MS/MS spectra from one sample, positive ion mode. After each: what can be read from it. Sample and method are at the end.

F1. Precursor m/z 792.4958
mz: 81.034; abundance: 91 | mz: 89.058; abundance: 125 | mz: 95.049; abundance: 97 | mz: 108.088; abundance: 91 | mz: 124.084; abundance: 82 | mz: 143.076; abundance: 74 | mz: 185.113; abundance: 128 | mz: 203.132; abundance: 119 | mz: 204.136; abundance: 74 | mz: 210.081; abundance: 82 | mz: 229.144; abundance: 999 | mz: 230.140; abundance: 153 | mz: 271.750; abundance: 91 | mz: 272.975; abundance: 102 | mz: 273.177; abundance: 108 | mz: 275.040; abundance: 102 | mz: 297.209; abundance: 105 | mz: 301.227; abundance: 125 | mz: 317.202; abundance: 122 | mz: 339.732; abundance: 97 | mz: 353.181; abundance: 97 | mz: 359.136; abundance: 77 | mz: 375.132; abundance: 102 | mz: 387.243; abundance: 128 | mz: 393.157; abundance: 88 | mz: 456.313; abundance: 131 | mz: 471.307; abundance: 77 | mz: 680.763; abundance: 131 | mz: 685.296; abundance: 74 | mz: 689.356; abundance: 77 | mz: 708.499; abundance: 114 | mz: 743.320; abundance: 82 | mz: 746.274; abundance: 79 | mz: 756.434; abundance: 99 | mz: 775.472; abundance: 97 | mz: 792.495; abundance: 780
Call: Small ions: 95.049 C6H7O+, 81.034 C5H5O+. No formula scored well. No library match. Elutes at 4.2 min.

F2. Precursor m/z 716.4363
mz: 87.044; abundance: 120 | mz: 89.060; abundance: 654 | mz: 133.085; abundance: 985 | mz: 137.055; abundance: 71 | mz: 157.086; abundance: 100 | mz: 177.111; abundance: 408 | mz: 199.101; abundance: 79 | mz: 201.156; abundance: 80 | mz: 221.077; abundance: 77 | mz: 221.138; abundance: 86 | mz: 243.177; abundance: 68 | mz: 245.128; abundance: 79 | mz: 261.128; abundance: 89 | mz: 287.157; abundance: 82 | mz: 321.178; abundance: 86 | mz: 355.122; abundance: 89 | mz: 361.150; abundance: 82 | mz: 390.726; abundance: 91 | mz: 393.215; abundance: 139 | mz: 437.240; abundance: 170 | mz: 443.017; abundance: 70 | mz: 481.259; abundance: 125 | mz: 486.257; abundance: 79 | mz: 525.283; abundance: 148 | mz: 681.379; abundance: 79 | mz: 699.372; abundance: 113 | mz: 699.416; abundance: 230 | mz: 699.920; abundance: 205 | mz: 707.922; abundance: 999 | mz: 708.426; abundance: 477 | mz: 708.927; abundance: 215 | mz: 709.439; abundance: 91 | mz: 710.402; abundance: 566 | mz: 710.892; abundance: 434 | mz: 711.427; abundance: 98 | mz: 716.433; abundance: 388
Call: Small ions: 157.086 C8H13O3+, 89.060 C4H9O2+, 87.044 C4H7O2+. No formula scored well. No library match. Elutes at 3.5 min.

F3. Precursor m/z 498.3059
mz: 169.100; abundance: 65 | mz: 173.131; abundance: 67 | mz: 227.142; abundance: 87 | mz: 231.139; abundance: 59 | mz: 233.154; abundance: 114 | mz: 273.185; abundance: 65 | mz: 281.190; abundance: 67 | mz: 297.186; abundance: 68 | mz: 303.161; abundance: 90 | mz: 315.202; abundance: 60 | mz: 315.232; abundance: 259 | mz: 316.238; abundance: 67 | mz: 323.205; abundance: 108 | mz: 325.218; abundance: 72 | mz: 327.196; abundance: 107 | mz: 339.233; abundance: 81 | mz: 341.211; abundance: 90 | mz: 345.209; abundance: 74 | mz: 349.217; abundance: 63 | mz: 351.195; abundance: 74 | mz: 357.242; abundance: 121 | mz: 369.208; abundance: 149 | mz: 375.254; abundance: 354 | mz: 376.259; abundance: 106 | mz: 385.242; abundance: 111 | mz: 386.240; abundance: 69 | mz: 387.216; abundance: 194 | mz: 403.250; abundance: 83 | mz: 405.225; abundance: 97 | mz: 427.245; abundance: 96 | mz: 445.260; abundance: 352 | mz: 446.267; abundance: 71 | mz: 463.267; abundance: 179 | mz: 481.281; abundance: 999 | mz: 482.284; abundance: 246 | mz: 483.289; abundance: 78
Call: C26H44NO8+; most likely C26H40O8 as [M+NH4]+. No structure assigned. Elutes at 3.7 min.
Peak assignments: 173.131 = C13H17+ | 227.142 = C16H19O+ | 233.154 = C15H21O2+ | 273.185 = C18H25O2+ | 315.232 = C21H31O2+ | 323.205 = C15H31O7+ | 339.233 = C23H31O2+ | 349.217 = C24H29O2+ | 351.195 = C23H27O3+ | 357.242 = C23H33O3+ | 375.254 = C23H35O4+ | 387.216 = C23H31O5+ | 405.225 = C23H33O6+ (C3H11NO2 lost) | 427.245 = C26H35O5+ (H9NO3 lost) | 445.260 = C26H37O6+ (2 H2O + NH3 lost) | 463.267 = C26H39O7+ (H2O + NH3 lost) | 481.281 = C26H41O8+ (NH3 lost)

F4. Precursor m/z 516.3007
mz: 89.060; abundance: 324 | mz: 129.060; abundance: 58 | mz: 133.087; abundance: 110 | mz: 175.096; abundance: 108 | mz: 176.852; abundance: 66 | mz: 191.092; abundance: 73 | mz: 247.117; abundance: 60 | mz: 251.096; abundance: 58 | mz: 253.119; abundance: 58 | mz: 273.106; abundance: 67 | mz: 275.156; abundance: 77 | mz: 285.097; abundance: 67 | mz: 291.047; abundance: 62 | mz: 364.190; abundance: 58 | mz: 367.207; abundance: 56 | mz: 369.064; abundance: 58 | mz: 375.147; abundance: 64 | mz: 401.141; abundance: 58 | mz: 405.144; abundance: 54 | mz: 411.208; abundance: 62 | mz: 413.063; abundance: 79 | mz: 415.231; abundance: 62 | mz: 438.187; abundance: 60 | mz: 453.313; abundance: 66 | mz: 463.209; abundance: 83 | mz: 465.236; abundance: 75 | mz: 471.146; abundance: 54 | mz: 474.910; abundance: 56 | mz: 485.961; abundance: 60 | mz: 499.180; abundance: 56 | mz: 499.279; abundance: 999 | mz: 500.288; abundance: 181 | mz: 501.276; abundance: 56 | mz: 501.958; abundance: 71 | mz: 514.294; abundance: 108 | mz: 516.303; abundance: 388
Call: Best ion formula, uncertain: C22H46NO12+. A better scan would help confirm this. Elutes at 2.7 min.

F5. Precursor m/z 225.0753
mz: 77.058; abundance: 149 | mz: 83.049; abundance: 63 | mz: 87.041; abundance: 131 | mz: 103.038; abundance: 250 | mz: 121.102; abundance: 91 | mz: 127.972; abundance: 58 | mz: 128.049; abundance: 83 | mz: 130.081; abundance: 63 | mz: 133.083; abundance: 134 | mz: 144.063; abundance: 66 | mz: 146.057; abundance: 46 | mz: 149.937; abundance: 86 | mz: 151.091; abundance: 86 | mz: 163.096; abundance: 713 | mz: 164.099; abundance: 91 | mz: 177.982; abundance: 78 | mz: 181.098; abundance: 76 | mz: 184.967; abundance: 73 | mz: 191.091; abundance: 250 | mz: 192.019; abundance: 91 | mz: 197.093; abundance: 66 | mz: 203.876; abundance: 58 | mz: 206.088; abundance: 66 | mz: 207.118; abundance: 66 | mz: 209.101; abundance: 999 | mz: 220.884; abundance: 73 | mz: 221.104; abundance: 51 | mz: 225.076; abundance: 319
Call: Best ion formula, uncertain: C11H13O5+. This ion alone may not settle the call. Some main peaks are unassigned, so the spectrum may be mixed. Elutes at 1.0 min.

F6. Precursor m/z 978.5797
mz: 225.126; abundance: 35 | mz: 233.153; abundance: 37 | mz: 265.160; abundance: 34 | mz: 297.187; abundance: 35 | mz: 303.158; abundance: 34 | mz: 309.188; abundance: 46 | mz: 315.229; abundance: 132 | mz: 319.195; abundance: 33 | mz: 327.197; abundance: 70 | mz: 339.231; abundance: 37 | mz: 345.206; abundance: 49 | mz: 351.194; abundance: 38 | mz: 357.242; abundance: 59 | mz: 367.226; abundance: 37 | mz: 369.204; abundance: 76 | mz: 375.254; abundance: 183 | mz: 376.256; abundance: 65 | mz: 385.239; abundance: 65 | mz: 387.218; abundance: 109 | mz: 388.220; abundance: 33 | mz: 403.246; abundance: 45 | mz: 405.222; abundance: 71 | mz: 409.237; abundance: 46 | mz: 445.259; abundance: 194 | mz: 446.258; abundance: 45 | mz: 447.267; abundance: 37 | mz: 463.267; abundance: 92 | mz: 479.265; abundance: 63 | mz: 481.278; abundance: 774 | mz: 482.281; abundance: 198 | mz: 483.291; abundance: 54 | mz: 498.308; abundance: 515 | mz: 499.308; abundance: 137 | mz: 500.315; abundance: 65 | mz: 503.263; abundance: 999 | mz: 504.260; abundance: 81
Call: Best ion formula, uncertain: C52H84NO16+. This ion alone may not settle the call. Elutes at 3.7 min.
Peak assignments: 309.188 = C14H29O7+ | 345.206 = C21H29O4+ | 357.242 = C23H33O3+ | 369.204 = C23H29O4+ | 375.254 = C23H35O4+ | 385.239 = C24H33O4+ | 403.246 = C24H35O5+ | 405.222 = C30H29O+ | 409.237 = C26H33O4+ | 445.259 = C26H37O6+ | 446.258 = C18H40NO11+ | 463.267 = C26H39O7+ | 479.265 = C26H39O8+ | 481.278 = C26H41O8+ | 498.308 = C26H44NO8+ | 503.263 = C28H39O8+ | 504.260 = C27H38NO8+

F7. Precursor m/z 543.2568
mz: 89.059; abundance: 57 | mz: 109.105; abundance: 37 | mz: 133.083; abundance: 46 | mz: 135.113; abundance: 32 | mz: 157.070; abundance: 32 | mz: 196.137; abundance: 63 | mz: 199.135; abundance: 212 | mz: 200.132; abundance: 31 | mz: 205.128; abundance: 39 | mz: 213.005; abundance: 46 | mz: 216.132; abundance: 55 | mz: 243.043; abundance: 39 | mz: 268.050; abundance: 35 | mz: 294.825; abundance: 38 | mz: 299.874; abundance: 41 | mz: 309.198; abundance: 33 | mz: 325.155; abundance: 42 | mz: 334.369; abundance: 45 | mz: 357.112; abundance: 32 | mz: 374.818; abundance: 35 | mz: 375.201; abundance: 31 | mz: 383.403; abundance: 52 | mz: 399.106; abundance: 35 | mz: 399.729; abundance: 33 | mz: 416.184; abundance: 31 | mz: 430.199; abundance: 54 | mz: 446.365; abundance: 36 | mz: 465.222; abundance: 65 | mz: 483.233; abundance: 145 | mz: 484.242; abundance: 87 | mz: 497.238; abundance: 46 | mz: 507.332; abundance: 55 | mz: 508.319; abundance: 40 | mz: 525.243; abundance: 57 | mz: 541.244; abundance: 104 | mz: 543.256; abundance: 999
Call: Losses from the precursor: H2O to 525.243, C2H4O2 to 483.233. Small ions: 89.059 C4H9O2+. No formula scored well. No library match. Elutes at 4.1 min.

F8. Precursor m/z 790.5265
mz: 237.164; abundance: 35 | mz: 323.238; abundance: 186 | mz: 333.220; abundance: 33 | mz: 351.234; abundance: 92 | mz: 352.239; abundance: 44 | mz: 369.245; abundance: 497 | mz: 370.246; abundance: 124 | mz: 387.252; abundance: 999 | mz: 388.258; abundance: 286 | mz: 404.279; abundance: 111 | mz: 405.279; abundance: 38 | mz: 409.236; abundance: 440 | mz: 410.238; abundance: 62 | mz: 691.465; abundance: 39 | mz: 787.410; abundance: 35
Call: Best ion formula, uncertain: C48H72NO8+. This ion alone may not settle the call. Elutes at 4.7 min.
Peak assignments: 323.238 = C23H31O+ | 369.245 = C27H31N+• | 387.252 = C24H35O4+ | 404.279 = C24H38NO4+ | 409.236 = C26H33O4+

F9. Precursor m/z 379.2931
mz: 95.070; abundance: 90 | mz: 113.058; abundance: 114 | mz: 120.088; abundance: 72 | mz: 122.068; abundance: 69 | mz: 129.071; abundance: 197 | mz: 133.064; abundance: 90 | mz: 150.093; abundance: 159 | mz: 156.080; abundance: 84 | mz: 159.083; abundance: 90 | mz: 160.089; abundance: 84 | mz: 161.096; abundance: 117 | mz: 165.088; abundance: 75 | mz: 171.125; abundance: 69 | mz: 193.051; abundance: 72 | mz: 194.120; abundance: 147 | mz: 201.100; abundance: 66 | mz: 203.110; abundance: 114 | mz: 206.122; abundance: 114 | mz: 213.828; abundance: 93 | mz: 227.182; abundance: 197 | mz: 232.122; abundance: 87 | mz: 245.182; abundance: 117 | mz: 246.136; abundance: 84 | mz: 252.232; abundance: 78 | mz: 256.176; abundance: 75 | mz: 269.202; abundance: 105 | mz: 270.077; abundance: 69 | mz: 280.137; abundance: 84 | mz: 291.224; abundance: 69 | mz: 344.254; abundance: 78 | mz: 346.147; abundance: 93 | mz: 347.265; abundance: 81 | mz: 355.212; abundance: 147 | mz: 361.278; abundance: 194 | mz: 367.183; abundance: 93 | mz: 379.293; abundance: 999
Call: Best ion formula, uncertain: C22H39N2O3+. A better scan would help confirm this. Elutes at 4.4 min.

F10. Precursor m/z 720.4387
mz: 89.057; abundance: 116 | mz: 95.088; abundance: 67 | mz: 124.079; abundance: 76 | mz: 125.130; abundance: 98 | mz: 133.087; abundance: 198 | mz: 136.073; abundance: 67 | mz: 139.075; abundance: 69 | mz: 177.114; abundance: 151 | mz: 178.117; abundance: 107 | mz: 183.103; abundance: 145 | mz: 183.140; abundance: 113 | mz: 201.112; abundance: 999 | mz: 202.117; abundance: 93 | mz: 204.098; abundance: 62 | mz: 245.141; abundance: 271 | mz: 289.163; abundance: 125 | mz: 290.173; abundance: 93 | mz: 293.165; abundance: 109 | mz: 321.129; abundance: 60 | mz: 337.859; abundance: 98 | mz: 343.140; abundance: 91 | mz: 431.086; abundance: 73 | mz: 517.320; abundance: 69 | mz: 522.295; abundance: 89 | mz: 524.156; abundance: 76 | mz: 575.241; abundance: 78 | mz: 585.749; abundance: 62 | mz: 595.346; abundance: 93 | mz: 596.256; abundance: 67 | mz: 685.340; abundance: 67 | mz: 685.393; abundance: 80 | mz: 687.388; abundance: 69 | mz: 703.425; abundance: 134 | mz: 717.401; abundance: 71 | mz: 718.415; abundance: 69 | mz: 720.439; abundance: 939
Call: The ion is C32H66NO16+. A better scan would help confirm this. Elutes at 3.8 min.
Peak assignments: 133.087 = C6H13O3+ | 139.075 = C8H11O2+ | 177.114 = C11H15NO+• | 183.103 = C13H13N+• | 201.112 = C10H17O4+ | 245.141 = C15H19NO2+• | 289.163 = C14H25O6+ | 290.173 = C17H24NO3+ | 517.320 = C23H49O12+ | 720.439 = C32H66NO16+ (precursor)

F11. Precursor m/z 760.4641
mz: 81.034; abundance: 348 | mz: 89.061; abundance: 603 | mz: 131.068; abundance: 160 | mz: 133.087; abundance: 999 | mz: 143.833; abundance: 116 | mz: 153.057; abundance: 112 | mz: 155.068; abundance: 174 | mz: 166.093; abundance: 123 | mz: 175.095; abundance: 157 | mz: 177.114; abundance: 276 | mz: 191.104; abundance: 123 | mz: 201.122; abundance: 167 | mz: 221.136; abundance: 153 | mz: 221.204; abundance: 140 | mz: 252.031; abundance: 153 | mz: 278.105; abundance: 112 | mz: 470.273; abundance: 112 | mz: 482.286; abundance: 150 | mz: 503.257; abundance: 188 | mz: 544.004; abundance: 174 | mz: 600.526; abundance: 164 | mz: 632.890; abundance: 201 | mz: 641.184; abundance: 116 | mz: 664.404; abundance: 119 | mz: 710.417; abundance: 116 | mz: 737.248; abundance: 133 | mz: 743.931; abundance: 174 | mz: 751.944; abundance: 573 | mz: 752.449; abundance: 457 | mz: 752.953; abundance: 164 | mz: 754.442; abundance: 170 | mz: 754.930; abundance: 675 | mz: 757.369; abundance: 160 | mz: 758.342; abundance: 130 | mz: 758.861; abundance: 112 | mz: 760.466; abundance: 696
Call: Small ions: 89.061 C4H9O2+, 81.034 C5H5O+. No formula scored well. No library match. Elutes at 3.6 min.

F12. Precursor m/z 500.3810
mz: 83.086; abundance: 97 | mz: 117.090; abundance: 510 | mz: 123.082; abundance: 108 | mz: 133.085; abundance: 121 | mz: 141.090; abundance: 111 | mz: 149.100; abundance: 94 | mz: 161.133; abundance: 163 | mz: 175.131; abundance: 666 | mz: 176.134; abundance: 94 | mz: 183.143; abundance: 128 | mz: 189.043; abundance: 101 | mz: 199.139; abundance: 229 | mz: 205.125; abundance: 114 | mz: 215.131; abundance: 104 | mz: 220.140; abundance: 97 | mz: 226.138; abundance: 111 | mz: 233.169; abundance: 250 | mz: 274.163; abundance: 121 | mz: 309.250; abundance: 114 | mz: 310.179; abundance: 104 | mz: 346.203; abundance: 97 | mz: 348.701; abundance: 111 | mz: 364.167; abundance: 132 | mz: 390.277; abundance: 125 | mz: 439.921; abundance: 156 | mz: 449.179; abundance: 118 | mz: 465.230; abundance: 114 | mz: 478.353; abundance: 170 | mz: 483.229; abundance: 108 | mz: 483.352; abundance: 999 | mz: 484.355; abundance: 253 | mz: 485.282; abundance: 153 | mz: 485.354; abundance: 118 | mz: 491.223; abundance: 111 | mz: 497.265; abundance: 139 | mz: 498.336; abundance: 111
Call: The ion is C24H54NO9+. A better scan would help confirm this. Some main peaks are unassigned, so the spectrum may be mixed. Elutes at 4.4 min.

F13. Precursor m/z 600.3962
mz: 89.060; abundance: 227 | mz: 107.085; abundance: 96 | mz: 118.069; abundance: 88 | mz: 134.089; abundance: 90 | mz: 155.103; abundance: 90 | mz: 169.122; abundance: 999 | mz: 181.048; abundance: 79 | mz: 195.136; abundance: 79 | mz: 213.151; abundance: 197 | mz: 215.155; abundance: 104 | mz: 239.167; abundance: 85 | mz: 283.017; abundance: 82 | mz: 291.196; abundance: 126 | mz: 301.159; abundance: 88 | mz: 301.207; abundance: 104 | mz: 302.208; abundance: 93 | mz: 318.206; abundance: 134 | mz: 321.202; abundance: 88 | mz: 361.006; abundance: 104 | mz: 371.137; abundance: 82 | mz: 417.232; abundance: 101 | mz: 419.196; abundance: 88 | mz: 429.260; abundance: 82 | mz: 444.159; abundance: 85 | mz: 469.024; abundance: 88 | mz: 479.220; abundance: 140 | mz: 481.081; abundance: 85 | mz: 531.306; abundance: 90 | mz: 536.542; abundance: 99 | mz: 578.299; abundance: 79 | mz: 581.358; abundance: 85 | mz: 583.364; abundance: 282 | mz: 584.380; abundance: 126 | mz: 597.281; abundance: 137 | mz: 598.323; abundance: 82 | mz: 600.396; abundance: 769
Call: Small ions: 107.085 C8H11+, 89.060 C4H9O2+. No formula scored well. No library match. Elutes at 4.7 min.

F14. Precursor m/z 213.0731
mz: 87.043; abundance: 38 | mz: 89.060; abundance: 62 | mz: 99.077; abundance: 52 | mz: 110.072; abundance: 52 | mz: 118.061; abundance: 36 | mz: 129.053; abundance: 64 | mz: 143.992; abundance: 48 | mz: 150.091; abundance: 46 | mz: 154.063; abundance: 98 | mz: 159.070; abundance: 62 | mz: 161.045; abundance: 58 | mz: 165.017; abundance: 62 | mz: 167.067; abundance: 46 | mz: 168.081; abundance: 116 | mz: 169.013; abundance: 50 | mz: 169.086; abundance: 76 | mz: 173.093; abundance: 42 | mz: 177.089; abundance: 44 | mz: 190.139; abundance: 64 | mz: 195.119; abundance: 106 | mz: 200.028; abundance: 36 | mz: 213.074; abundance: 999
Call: Best ion formula, uncertain: C8H14NaO5+. Elutes at 2.2 min.

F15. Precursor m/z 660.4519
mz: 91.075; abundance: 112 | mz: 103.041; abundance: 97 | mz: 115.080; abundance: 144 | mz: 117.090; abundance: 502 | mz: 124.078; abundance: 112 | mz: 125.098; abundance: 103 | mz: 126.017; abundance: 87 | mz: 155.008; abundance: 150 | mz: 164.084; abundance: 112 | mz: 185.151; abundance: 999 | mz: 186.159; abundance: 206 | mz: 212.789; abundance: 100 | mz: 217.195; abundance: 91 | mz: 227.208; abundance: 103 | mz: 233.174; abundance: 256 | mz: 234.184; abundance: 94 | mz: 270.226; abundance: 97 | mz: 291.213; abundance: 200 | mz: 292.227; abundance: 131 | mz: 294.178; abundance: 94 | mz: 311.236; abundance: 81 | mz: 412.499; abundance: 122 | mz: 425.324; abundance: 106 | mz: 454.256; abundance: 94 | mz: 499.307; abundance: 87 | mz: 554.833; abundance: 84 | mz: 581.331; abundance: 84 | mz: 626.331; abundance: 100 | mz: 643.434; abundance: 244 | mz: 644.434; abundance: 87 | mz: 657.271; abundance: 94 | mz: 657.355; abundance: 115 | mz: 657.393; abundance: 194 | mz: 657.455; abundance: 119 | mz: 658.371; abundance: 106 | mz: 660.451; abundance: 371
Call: Small ions: 126.017 C5H4NO3+, 91.075 C4H11O2+. No formula scored well. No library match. Elutes at 5.3 min.

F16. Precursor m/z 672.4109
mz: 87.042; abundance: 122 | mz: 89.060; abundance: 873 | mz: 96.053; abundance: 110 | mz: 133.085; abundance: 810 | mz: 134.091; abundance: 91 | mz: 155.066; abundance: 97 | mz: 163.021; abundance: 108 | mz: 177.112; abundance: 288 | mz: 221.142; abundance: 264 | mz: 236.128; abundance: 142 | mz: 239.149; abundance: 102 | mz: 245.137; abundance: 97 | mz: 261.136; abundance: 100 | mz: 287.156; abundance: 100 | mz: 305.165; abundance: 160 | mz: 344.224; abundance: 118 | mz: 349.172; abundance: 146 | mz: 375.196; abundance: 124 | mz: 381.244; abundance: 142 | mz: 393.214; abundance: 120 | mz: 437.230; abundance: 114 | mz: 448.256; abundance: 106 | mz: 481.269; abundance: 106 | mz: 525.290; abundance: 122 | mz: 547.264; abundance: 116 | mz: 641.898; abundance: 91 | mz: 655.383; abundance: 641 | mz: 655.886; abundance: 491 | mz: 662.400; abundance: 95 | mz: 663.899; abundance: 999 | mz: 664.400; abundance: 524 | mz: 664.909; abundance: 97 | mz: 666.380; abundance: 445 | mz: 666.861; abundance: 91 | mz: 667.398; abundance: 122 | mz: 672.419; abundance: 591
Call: Losses from the precursor: NH3 to 655.383. Small ions: 89.060 C4H9O2+. No formula scored well. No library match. Elutes at 3.4 min.

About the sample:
Organism: Homo sapiens
Instrument: maXis impact HD
Method: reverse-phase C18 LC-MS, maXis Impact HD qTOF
Extract: 90% ethanol-water
Material: stool (fecal swab)
Title: American Gut Phase 1 - Metabolomics
